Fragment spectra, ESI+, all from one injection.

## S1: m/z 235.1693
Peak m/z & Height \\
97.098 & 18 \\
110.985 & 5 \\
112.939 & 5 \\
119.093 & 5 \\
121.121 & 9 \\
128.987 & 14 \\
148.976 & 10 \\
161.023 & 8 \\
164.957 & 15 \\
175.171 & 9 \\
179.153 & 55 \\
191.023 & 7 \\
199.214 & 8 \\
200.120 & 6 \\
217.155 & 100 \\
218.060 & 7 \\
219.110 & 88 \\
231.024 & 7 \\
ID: Ion formula probably C15H23O2+. A better scan would help confirm this. Some main peaks are unassigned, so the spectrum may be mixed. Eluted at 220 s.

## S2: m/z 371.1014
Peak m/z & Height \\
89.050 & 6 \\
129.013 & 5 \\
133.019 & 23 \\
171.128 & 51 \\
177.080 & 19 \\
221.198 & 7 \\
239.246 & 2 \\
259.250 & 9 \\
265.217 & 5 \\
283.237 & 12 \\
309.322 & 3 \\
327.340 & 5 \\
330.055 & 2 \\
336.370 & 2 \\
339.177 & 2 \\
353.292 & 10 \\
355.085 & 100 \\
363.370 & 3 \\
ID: Likely siloxane background ion. A better scan would help confirm this. Eluted at 222 s.

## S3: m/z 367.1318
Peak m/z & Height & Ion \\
90.055 & 3 &  \\
91.054 & 3 &  \\
114.037 & 5 & C5H8NS+ \\
116.070 & 6 & C5H10NO2+ \\
160.043 & 100 & C6H10NO2S+ (*C1NC(C(=O)O)C(C)(C)S1) \\
172.043 & 2 &  \\
176.071 & 7 & C10H10NO2+ \\
200.038 & 7 & C8H10NO3S+ \\
203.081 & 5 & C11H11N2O2+ \\
208.097 & 7 & C11H14NO3+ (*C(NC(=O)Cc1ccccc1)C(=O)OC) \\
217.064 & 48 &  \\
220.043 & 17 & C11H10NO2S+ \\
232.064 & 5 & C9H14NO4S+ (*C(C(=O)OC)C1NC(C(=O)O)C(C)(C)S1) \\
234.058 & 8 & C12H12NO2S+ \\
317.095 & 6 & C16H17N2O3S+ loss of CH6O2 \\
335.106 & 30 & C16H19N2O4S+ loss of CH4O \\
367.132 & 4 & C17H23N2O5S+ (precursor) \\
ID: [M+H]+ of C17H22N2O5S, probably COC(=O)C(NC(=O)Cc1ccccc1)C1NC(C(=O)O)C(C)(C)S1. Likely class: Carboxylic acids and derivatives. Eluted at 223 s.
Ranked candidates for C17H22N2O5S [M+H]+: COC(=O)C(NC(=O)Cc1ccccc1)C1NC(C(=O)O)C(C)(C)S1 (0.72); other (0.28)

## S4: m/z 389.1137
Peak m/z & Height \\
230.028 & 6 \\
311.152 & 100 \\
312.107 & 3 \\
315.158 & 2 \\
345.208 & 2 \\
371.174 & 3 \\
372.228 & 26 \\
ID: Ion formula C17H22N2NaO5S+; adduct and structure open. This ion alone may not settle the call. Eluted at 226 s.

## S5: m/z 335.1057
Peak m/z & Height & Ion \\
160.016 & 6 &  \\
176.124 & 4 &  \\
217.052 & 100 & C9H13O4S+ \\
220.059 & 6 & C11H10NO4+ \\
303.261 & 5 &  \\
317.129 & 23 &  \\
ID: [M+H]+ of C16H18N2O4S; probably Penicillin G, CC1(C)SC2C(NC(=O)Cc3ccccc3)C(=O)N2C1C(=O)O or a near isomer. A better scan would help confirm this. Eluted at 227 s.
Ranked candidates for C16H18N2O4S [M+H]+: Penicillin G, CC1(C)SC2C(NC(=O)Cc3ccccc3)C(=O)N2C1C(=O)O (0.83); benzylpenicillenic acid, CC(C)(S)C(NC=C1N=C(Cc2ccccc2)OC1=O)C(=O)O (0.03); other (0.14)

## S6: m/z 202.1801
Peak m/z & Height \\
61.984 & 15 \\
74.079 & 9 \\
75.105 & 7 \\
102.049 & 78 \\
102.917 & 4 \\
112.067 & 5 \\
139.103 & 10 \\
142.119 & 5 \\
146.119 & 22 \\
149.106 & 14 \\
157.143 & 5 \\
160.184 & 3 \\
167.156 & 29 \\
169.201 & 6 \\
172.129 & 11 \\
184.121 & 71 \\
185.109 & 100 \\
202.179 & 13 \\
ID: Ion formula probably C11H24NO2+. A better scan would help confirm this. Some main peaks are unassigned, so the spectrum may be mixed. Eluted at 230 s.

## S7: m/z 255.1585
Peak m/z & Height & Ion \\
109.101 & 5 & C8H13+ \\
123.041 & 3 &  \\
123.116 & 2 &  \\
137.096 & 3 &  \\
139.075 & 4 &  \\
140.143 & 10 &  \\
149.132 & 4 & C11H17+ \\
151.148 & 6 & C11H19+ \\
167.143 & 3 &  \\
175.148 & 2 &  \\
181.083 & 12 &  \\
191.143 & 4 &  \\
193.159 & 5 & C13H21O+ loss of CH2O3 \\
195.138 & 100 & C12H19O2+ loss of C2H4O2 \\
199.096 & 3 &  \\
237.147 & 4 &  \\
255.156 & 26 & C14H23O4+ (precursor) \\
ID: C14H23O4+; most likely C14H22O4 as [M+H]+. No structure assigned. Eluted at 232 s.

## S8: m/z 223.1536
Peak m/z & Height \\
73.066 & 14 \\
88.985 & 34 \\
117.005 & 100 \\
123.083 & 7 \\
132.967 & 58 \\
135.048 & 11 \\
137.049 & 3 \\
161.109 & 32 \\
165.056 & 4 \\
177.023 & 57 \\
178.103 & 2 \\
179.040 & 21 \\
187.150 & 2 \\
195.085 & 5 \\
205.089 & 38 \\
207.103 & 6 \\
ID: Ion formula C10H23O5+; adduct and structure open. A better scan would help confirm this. Some main peaks are unassigned, so the spectrum may be mixed. Eluted at 235 s.

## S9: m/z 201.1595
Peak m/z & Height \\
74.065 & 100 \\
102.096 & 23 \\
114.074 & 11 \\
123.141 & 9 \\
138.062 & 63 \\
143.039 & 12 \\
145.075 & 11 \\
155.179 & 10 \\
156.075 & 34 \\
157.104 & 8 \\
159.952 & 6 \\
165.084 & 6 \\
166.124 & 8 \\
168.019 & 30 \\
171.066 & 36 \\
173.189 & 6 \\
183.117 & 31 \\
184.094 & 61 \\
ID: Unknown. Eluted at 236 s.

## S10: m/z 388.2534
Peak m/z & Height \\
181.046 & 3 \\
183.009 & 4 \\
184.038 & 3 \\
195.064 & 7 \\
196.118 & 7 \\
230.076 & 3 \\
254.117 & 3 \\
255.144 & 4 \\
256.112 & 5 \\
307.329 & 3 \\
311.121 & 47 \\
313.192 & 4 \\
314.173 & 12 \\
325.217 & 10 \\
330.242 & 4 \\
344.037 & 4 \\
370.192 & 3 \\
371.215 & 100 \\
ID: Ion formula C16H38NO9+; adduct and structure open. A better scan would help confirm this. Eluted at 237 s.

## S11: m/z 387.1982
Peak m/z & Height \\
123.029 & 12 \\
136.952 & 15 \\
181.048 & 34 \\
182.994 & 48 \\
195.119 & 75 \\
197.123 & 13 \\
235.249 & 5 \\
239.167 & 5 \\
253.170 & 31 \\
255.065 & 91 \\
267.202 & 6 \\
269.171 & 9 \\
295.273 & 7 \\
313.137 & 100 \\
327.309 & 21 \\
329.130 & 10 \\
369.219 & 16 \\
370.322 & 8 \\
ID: Ion formula probably C17H32NaO8+. A better scan would help confirm this. Some main peaks are unassigned, so the spectrum may be mixed. Eluted at 245 s.

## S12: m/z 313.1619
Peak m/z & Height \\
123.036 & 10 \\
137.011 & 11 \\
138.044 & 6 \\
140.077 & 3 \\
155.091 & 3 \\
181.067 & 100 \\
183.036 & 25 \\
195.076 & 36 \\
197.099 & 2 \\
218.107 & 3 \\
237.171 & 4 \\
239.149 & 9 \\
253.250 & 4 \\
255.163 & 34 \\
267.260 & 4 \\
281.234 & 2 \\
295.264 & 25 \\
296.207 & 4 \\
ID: Ion formula probably C14H26NaO6+. A better scan would help confirm this. Eluted at 247 s.

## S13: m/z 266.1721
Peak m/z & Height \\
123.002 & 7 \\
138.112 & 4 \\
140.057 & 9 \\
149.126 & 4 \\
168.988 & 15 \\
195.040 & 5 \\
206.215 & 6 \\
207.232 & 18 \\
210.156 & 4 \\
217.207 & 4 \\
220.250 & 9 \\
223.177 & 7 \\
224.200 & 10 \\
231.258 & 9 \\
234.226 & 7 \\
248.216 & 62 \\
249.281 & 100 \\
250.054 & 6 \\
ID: Ion formula probably C13H25NNaO3+. This ion alone may not settle the call. Some main peaks are unassigned, so the spectrum may be mixed. Eluted at 255 s.

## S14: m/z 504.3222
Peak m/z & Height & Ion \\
99.908 & 3 &  \\
106.061 & 3 &  \\
119.937 & 3 &  \\
164.139 & 3 &  \\
235.901 & 4 &  \\
238.765 & 3 &  \\
267.249 & 3 &  \\
319.109 & 7 & C17H20O4P+ \\
343.956 & 3 &  \\
375.171 & 100 & C21H28O4P+ \\
431.233 & 64 & C25H36O4P+ loss of C4H11N \\
456.310 & 3 &  \\
487.297 & 28 & C29H44O4P+ loss of NH3 \\
ID: Ion formula probably C29H47NO4P+. Eluted at 262 s.
Ranked candidates for C29H43O4P [M+NH4]+: CC(C)(C)c1cc2c(c(C(C)(C)C)c1)OP(=O)(O)Oc1c(cc(C(C)(C)C)cc1C(C)(C)C)C2 (0.47); other (0.53)

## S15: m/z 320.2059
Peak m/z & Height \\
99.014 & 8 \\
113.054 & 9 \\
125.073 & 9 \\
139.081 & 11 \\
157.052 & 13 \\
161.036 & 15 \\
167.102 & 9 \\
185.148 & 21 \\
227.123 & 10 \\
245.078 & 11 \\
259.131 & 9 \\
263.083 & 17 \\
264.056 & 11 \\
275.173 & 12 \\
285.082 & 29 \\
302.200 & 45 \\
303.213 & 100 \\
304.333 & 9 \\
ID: Ion formula probably C15H30NO6+. A better scan would help confirm this. Some main peaks are unassigned, so the spectrum may be mixed. Eluted at 265 s.

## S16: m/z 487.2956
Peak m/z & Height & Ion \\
119.031 & 2 &  \\
319.108 & 18 & C17H20O4P+ \\
373.723 & 2 &  \\
375.171 & 100 & C21H28O4P+ \\
431.231 & 12 &  \\
ID: Tentatively CC(C)(C)c1cc2c(c(C(C)(C)C)c1)OP(=O)(O)Oc1c(cc(C(C)(C)C)cc1C(C)(C)C)C2 (C29H43O4P, [M+H]+). Likely class: Organic phosphoric acids and derivatives. Eluted at 266 s.
Ranked candidates for C29H43O4P [M+H]+: CC(C)(C)c1cc2c(c(C(C)(C)C)c1)OP(=O)(O)Oc1c(cc(C(C)(C)C)cc1C(C)(C)C)C2 (0.52); CC(C)(C)c1ccc2c(C(C)(C)C)c1Cc1c(C(C)(C)C)ccc(c1C(C)(C)C)OP(=O)(O)O2 (0.04); COP1(=O)Oc2c(cc(C(C)(C)C)cc2C(C)(C)C)-c2cc(C(C)(C)C)cc(C(C)(C)C)c2O1 (0.04); CC(C)(C)c1cc2c(c(C(C)(C)C)c1)Cc1c(cc(C(C)(C)C)cc1C(C)(C)C)OP(=O)(O)O2 (0.04); other (0.36)

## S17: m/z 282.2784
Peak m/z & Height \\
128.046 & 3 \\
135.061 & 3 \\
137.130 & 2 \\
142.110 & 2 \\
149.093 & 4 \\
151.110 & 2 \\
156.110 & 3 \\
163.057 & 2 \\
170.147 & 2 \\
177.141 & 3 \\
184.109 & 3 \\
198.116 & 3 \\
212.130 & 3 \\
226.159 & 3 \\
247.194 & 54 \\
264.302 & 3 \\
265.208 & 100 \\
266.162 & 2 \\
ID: Ion formula probably C18H36NO+. Some main peaks are unassigned, so the spectrum may be mixed. Eluted at 271 s.

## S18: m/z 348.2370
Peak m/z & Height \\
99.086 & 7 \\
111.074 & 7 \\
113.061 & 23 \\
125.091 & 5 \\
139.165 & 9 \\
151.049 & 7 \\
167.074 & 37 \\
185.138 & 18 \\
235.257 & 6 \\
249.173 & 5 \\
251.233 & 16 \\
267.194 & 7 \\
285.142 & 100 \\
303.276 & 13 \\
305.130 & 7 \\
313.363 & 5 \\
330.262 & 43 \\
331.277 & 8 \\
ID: Ion formula probably C17H34NO6+. A better scan would help confirm this. Some main peaks are unassigned, so the spectrum may be mixed. Eluted at 273 s.

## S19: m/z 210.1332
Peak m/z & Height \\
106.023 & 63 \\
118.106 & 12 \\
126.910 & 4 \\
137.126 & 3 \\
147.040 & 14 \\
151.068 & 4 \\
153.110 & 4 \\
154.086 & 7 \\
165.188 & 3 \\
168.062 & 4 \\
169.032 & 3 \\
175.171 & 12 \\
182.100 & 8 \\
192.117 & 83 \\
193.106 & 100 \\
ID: Ion formula C8H20NO5+; adduct and structure open. A better scan would help confirm this. Some main peaks are unassigned, so the spectrum may be mixed. Eluted at 275 s.

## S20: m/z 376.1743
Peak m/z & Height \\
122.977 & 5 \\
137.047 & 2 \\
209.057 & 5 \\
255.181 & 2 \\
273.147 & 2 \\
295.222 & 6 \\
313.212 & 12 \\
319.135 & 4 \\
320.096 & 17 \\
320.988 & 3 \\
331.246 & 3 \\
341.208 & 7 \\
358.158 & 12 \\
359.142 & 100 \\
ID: Ion formula probably C20H26NO6+. Eluted at 280 s.

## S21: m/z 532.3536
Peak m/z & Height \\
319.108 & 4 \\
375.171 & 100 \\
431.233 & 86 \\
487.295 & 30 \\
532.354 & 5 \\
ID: Candidate ion formulas, none certain: C31H51NO4P+ (91% of fragment height). If right, neutral C31H50NO4P, [M+H]+. If C31H51NO4P+: main product ions: 487.295 C29H44O4P+, 431.233 C25H36O4P+, 375.171 C21H28O4P+. Precursor loses C2H7N to 487.295. Eluted at 280 s.

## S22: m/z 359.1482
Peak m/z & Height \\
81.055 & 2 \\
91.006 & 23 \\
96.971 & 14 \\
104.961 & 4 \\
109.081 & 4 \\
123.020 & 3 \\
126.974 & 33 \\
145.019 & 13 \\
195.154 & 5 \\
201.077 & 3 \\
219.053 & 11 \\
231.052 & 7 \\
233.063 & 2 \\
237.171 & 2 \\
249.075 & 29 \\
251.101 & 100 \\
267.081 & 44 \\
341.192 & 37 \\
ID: Ion formula C20H23O6+; adduct and structure open. A better scan would help confirm this. Some main peaks are unassigned, so the spectrum may be mixed. Eluted at 287 s.

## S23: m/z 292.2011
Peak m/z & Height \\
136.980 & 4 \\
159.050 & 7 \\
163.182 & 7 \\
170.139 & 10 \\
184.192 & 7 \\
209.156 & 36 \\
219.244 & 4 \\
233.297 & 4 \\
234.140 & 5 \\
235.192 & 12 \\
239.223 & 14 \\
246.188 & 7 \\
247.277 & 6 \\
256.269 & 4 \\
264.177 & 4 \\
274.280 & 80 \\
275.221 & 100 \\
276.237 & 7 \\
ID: Ion formula probably C16H26N3O2+. A better scan would help confirm this. Eluted at 291 s.

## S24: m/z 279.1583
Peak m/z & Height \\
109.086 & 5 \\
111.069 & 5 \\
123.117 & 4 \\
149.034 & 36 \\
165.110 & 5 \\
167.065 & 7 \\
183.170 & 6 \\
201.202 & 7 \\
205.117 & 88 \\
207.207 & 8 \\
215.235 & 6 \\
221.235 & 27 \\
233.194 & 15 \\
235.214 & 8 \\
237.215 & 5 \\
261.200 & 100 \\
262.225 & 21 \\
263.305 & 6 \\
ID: Ion formula C16H23O4+; adduct and structure open. A better scan would help confirm this. Some main peaks are unassigned, so the spectrum may be mixed. Eluted at 294 s.

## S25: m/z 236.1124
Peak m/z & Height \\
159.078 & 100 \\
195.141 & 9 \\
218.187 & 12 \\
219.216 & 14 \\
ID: Ion formula probably C9H18NO6+. A better scan would help confirm this. Some main peaks are unassigned, so the spectrum may be mixed. Eluted at 298 s.

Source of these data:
Organism or sample type: Homo sapiens
MS platform: LTQ Orbitrap Velos
Preparation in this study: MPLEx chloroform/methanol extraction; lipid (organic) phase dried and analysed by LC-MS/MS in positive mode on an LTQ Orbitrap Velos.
Treatment: MERS-CoV expressing RFP infection
Material: Calu-3 2B4 cells
Method: lipidomics, positive mode
Time: 24 hours
Data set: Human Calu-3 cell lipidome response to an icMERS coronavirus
